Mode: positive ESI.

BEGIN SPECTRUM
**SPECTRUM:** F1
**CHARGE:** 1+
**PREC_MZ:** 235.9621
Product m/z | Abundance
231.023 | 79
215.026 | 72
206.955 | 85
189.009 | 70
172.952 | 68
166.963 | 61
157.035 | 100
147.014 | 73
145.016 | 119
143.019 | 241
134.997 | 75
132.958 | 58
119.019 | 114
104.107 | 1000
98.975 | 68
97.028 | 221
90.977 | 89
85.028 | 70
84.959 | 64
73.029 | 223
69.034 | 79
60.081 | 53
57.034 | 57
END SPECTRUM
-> No annotation. It comes off at 13 s.

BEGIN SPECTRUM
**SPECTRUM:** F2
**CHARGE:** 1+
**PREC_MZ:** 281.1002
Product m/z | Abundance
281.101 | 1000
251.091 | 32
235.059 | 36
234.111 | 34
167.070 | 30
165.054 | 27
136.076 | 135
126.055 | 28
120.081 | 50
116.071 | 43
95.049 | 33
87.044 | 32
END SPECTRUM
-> Precursor loses C2H6O to 235.059. By mass alone: 136.076 C8H10NO+, 126.055 C6H8NO2+, 120.081 C8H10N+, 116.071 C5H10NO2+, 95.049 C6H7O+, 87.044 C4H7O2+. It comes off at 42 s.

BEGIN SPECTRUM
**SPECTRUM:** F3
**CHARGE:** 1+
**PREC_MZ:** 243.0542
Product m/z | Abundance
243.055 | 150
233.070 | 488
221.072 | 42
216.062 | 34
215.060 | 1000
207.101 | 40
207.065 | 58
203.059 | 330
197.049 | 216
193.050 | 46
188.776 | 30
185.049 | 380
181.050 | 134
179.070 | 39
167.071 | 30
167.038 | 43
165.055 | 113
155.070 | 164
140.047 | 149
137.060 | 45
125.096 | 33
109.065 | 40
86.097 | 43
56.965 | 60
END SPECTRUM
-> Reads as metal adduct ion. It comes off at 60 s.

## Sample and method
Organism or sample type: Homo sapiens
Instrument: Q Exactive
Run details: method: C18 RP-UHPLC Q Exactive positive; material: feces; swab type: S2; extract: 90% methanol
Title: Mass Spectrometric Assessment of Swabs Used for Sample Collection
